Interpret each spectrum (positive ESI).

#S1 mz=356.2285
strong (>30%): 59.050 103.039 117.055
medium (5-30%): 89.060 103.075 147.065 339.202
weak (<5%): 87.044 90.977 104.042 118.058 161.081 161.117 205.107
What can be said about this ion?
Tentatively CCOC(=O)COCCOCCOCCOCCOCCOC or a related isomer (C15H30O8, [M+NH4]+). Likely class: Carboxylic acids and derivatives. Retention 2.8 min.
Ranked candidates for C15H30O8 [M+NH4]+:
  CCOCCOCCOCCOCCOCCOCC(=O)OC, p=0.06
  CCOC(=O)COCCOCCOCCOCCOCCOC, p=0.06
  other, p=0.88
Fragment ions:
  59.050 = C3H7O+
  87.044 = C4H7O2+
  89.060 = C4H9O2+
  103.039 = C4H7O3+
  103.075 = C5H11O2+
  117.055 = C5H9O3+
  147.065 = C6H11O4+
  339.202 = C15H31O8+ (loss of NH3)

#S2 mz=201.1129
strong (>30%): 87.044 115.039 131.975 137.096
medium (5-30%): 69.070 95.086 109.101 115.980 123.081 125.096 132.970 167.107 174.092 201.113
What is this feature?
Tentative composition C10H17O4+. Retention 2.8 min.
Fragment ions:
  69.070 = C5H9+ (loss of C5H8O4)
  87.044 = C4H7O2+ (loss of C6H10O2)
  95.086 = C7H11+ (loss of C3H6O4)
  109.101 = C8H13+ (loss of C2H4O4)
  115.039 = C5H7O3+ (loss of C5H10O)
  123.081 = C8H11O+ (loss of C2H6O3)
  125.096 = C8H13O+ (loss of C2H4O3)
  137.096 = C9H13O+ (loss of CH2O2 + H2O)
  201.113 = precursor

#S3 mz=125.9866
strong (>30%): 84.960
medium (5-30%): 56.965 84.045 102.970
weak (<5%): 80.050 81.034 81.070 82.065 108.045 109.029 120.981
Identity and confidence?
Probably not a sample metabolite as such: calcium adduct ion, CaC3H4NO2+. Retention 2.8 min.

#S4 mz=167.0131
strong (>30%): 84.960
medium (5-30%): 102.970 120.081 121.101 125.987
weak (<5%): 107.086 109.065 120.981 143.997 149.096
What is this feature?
Reads as inorganic or metal-containing ion. Retention 2.8 min.

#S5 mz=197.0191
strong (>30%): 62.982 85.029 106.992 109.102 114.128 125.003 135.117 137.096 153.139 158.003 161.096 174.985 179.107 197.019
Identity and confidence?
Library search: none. Formula: undetermined. Retention 2.8 min.

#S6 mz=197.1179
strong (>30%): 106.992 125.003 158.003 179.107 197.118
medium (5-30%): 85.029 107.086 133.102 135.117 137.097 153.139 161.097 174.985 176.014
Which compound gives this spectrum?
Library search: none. Formula: undetermined. Neutral losses: H2O to 179.107, 2 H2O to 161.097, C2H4O2 to 137.097, CH2O2 + H2O to 133.102. Small ions: 137.097 C9H13O+, 135.117 C10H15+, 133.102 C10H13+, 107.086 C8H11+, 85.029 C4H5O2+. Retention 2.8 min.

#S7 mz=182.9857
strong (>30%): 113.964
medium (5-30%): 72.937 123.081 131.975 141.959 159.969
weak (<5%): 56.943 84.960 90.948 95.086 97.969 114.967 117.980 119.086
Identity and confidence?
Reads as inorganic or metal-containing ion. Retention 2.9 min.

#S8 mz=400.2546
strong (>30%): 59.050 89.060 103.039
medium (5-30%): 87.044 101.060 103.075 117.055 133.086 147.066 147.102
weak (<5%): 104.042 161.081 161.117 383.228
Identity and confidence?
Tentatively CCOC(=O)COCCOCCOCCOCCOCCOCCOC or a related isomer (C17H34O9, [M+NH4]+). Likely class: Carboxylic acids and derivatives. Retention 2.9 min.
Ranked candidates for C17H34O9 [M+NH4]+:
  CCOCCOCCOCCOCCOCCOCCOCC(=O)OC, p=0.14
  CCOC(=O)COCCOCCOCCOCCOCCOCCOC, p=0.12
  other, p=0.74
Fragment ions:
  59.050 = C3H7O+
  87.044 = C4H7O2+
  89.060 = C4H9O2+
  101.060 = C5H9O2+
  103.039 = C4H7O3+
  103.075 = C5H11O2+
  117.055 = C5H9O3+
  133.086 = C6H13O3+
  147.066 = C6H11O4+
  147.102 = C7H15O3+

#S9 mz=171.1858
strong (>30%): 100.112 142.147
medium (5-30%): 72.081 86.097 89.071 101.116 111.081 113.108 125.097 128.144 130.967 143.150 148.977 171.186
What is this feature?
C10H23N2+; most likely C10H22N2 as [M+H]+. No structure assigned. Retention 2.9 min.
Ranked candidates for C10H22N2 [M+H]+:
  N,N,N',N'-tetraethylethene-1,2-diamine, CCN(C=CN(CC)CC)CC, p=0.17
  other, p=0.83
Fragment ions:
  72.081 = C4H10N+ (loss of C6H13N)
  86.097 = C5H12N+ (loss of C5H11N)
  100.112 = C6H14N+ (loss of C4H9N)
  113.108 = C6H13N2+ (loss of C4H10)
  128.144 = C8H18N+ (loss of C2H5N)
  171.186 = precursor

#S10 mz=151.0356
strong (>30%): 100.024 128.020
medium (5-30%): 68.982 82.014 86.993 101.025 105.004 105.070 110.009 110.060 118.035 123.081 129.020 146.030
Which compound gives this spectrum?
Probably not a sample metabolite as such: magnesium adduct ion, MgC5H7N2O2+. Retention 2.9 min.

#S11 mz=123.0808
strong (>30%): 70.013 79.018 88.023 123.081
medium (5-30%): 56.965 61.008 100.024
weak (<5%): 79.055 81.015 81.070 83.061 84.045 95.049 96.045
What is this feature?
C8H11O+; most likely C8H10O as [M+H]+. No structure assigned. Retention 2.9 min.

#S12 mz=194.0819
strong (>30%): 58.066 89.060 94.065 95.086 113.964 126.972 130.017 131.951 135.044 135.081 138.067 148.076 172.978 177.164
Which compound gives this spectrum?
Tentative composition C10H12NO3+. Retention 3.0 min.

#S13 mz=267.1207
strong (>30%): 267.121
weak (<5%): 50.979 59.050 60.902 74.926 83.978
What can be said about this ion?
Tentative composition C12H20NaO5+. This scan alone may not settle the call. Retention 3.0 min.

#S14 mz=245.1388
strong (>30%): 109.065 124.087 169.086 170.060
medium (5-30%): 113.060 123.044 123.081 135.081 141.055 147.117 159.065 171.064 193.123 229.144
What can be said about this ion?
Composition C12H21O5+; not identified further. This scan alone may not settle the call. Retention 3.0 min.

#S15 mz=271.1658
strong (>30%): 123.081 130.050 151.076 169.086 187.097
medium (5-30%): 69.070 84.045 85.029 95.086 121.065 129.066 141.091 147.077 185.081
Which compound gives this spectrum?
Tentatively the lipid FA 8:1 amide of glutamine (C13H22N2O4, [M+H]+). Retention 3.0 min.
Fragment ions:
  69.070 = C5H9+
  84.045 = C4H6NO+ (loss of C9H17NO3)
  85.029 = C4H5O2+ (loss of C9H18N2O2)
  95.086 = C7H11+ (loss of C6H12N2O4)
  121.065 = C8H9O+ (loss of C5H14N2O3)
  123.081 = C8H11O+ (loss of C5H12N2O3)
  129.066 = C5H9N2O2+ (loss of C8H14O2)
  130.050 = C5H8NO3+ (loss of C8H15NO)
  141.091 = C8H13O2+ (loss of C5H10N2O2)
  147.077 = C5H11N2O3+ (loss of C8H12O)
  151.076 = C9H11O2+ (loss of C4H12N2O2)
  169.086 = C9H13O3+ (loss of C4H10N2O)
  185.081 = C9H13O4+ (loss of C4H10N2)
  187.097 = C9H15O4+ (loss of C4H8N2)

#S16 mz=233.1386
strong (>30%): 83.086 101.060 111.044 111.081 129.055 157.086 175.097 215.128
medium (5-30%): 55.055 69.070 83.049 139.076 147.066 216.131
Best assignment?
Tentatively 8-(3-hydroxypropoxy)-8-oxooctanoic acid, O=C(O)CCCCCCC(=O)OCCCO or a related isomer (C11H20O5, [M+H]+). Retention 3.0 min.
Ranked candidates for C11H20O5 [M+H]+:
  8-(3-hydroxypropoxy)-8-oxooctanoic acid, O=C(O)CCCCCCC(=O)OCCCO, p=0.38
  CC(O)COC(=O)CCCCCCC(=O)O (in silico), p=0.04
  other, p=0.58
Fragment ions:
  55.055 = C4H7+ (loss of C7H14O5)
  69.070 = C5H9+ (loss of C6H12O5)
  83.049 = C5H7O+ (loss of C6H14O4)
  83.086 = C6H11+ (loss of C5H10O5)
  101.060 = C5H9O2+ (loss of C6H12O3)
  111.044 = C6H7O2+ (loss of C5H14O3)
  111.081 = C7H11O+ (loss of C4H10O4)
  129.055 = C6H9O3+ (loss of C5H12O2)
  139.076 = C8H11O2+ (loss of C3H10O3)
  147.066 = C6H11O4+ (loss of C5H10O)
  157.086 = C8H13O3+ (loss of C3H8O2)
  175.097 = C8H15O4+ (loss of C3H6O)
  215.128 = C11H19O4+ (loss of H2O)

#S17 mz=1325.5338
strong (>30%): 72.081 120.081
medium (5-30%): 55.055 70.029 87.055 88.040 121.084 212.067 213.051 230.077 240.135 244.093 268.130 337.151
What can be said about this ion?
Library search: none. Formula: undetermined. Small ions: 120.081 C8H10N+, 88.040 C3H6NO2+, 87.055 C3H7N2O+, 72.081 C4H10N+, 70.029 C3H4NO+, 55.055 C4H7+. Often a marker: 120.081 (phenylalanine immonium); isomers are possible. Retention 3.0 min.

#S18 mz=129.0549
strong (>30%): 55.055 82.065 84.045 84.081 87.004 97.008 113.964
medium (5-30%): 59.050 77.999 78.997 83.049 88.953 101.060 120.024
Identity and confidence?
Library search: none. Formula: undetermined. Neutral losses: CO to 101.060, CH2O2 to 83.049, C2H2O3 to 55.055. Small ions: 101.060 C5H9O2+, 84.045 C4H6NO+, 83.049 C5H7O+, 59.050 C3H7O+, 55.055 C4H7+. Often a marker: 84.045 (glutamate or glutamine fragment); isomers are possible. Retention 3.0 min.

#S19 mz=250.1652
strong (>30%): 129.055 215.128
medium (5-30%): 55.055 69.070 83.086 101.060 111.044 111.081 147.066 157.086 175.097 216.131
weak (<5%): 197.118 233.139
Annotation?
[M+NH4]+ of C11H20O5; best candidate, uncertain: neopentyl glycol adipate, CC(C)(CO)COC(=O)CCCCC(=O)O. Likely class: Hydroxy acids and derivatives. Retention 3.0 min.
Ranked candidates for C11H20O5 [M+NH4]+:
  neopentyl glycol adipate, CC(C)(CO)COC(=O)CCCCC(=O)O, p=0.63
  6-(2-hydroxypentoxy)-6-oxohexanoic acid, CCCC(O)COC(=O)CCCCC(=O)O, p=0.04
  6-(3-hydroxypentoxy)-6-oxohexanoic acid, CCC(O)CCOC(=O)CCCCC(=O)O, p=0.04
  6-(5-hydroxypentoxy)-6-oxohexanoic acid, O=C(O)CCCCC(=O)OCCCCCO, p=0.03
  other, p=0.26
Fragment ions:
  55.055 = C4H7+ (loss of C7H17NO5)
  69.070 = C5H9+ (loss of C6H15NO5)
  83.086 = C6H11+ (loss of C5H13NO5)
  101.060 = C5H9O2+ (loss of C6H15NO3)
  111.044 = C6H7O2+ (loss of C5H17NO3)
  111.081 = C7H11O+ (loss of C4H13NO4)
  129.055 = C6H9O3+ (loss of C5H15NO2)
  147.066 = C6H11O4+ (loss of C5H13NO)
  157.086 = C8H13O3+ (loss of C3H11NO2)
  175.097 = C8H15O4+ (loss of C3H9NO)
  197.118 = C11H17O3+ (loss of 2 H2O + NH3)
  215.128 = C11H19O4+ (loss of H2O + NH3)
  233.139 = C11H21O5+ (loss of NH3)

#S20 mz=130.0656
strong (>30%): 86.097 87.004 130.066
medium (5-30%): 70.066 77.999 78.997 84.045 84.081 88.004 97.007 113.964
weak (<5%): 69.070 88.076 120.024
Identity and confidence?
Tentative composition C9H8N+. The call may need more than this one scan. Much of the strong signal is not assigned to this ion. Retention 3.1 min.

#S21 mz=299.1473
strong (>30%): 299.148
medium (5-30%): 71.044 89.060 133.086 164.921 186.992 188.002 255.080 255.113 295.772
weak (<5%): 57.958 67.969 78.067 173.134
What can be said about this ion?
Composition C13H24NaO6+; not identified further. Another ion of the same compound would help confirm this. Retention 3.1 min.

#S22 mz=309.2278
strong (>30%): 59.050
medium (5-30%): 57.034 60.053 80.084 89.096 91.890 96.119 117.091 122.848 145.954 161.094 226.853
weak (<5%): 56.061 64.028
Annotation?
Tentatively PPG (5), CC(O)COC(C)COC(C)COC(C)COC(C)CO or a related isomer (C15H32O6, [M+H]+). This scan alone may not settle the call. Retention 3.1 min.
Ranked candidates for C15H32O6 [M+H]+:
  PPG (5), CC(O)COC(C)COC(C)COC(C)COC(C)CO, p=0.38
  CC(O)COC(C)COCC(C)OCC(C)OCC(C)O, p=0.13
  other, p=0.49
Fragment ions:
  57.034 = C3H5O+
  59.050 = C3H7O+
  89.096 = C5H13O+
  117.091 = C6H13O2+ (loss of C9H20O4)

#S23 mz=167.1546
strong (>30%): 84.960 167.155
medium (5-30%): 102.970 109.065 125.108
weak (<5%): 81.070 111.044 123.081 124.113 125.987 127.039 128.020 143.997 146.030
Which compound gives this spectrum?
Tentative composition C10H19N2+. The call may need more than this one scan. Much of the strong signal is not assigned to this ion. Retention 3.1 min.

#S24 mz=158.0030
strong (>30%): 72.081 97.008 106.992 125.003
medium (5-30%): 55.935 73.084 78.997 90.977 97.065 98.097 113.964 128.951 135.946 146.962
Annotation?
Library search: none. Formula: undetermined. Retention 3.1 min.

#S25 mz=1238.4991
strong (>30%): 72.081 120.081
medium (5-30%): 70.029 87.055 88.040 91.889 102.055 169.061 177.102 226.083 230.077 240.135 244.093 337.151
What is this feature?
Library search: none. Formula: undetermined. Small ions: 169.061 C7H9N2O3+, 120.081 C8H10N+, 102.055 C4H8NO2+, 88.040 C3H6NO2+, 87.055 C3H7N2O+, 72.081 C4H10N+, 70.029 C3H4NO+. Often a marker: 120.081 (phenylalanine immonium); isomers are possible. Retention 3.1 min.

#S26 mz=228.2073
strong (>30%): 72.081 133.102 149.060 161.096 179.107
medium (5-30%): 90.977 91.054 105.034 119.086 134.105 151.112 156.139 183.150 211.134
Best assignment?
Tentative composition C12H26N3O+. This scan alone may not settle the call. Much of the strong signal is not assigned to this ion. Retention 3.2 min.

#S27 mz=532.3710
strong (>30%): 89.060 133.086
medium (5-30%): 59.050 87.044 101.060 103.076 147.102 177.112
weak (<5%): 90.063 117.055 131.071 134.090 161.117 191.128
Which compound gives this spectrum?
C24H54NO11+; most likely C24H50O11 as [M+NH4]+. No structure assigned. Likely class: Organooxygen compounds. Retention 3.2 min.
Ranked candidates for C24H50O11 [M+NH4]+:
  COCCOCCOCCOCCOCCOCCOCCOCCOCCOCCOC(C)C, p=0.17
  other, p=0.83
Fragment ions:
  59.050 = C3H7O+
  87.044 = C4H7O2+
  89.060 = C4H9O2+
  101.060 = C5H9O2+
  103.076 = C5H11O2+
  131.071 = C6H11O3+
  133.086 = C6H13O3+
  147.102 = C7H15O3+
  177.112 = C8H17O4+
  191.128 = C9H19O4+

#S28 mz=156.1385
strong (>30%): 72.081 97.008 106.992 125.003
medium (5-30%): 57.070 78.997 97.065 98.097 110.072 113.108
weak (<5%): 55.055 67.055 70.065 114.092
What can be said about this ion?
C9H18NO+; most likely C9H17NO as [M+H]+. No structure assigned. Much of the strong signal is not assigned to this ion. Retention 3.2 min.

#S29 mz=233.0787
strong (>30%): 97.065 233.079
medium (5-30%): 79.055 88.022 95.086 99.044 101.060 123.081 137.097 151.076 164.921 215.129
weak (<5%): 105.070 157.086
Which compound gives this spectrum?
C11H14NaO4+; most likely C11H14O4 as [M+Na]+. No structure assigned. This scan alone may not settle the call. Retention 3.2 min.
Fragment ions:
  79.055 = C6H7+ (loss of C5H7NaO4)
  95.086 = C7H11+ (loss of C4H3NaO4)
  97.065 = C6H9O+ (loss of C5H5NaO3)
  99.044 = C5H7O2+ (loss of C6H7NaO2)
  101.060 = C5H9O2+ (loss of C6H5NaO2)
  105.070 = C8H9+ (loss of C3H5NaO4)
  123.081 = C8H11O+ (loss of C3H3NaO3)
  137.097 = C9H13O+ (loss of C2HNaO3)
  151.076 = C9H11O2+ (loss of C2H3NaO2)
  157.086 = C8H13O3+ (loss of C3HNaO)
  233.079 = precursor

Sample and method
Species: Homo sapiens
Acquired on: Q Exactive
Study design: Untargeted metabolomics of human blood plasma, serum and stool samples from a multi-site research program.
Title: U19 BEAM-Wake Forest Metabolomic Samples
Keywords: Serum, Plasma, Fecal
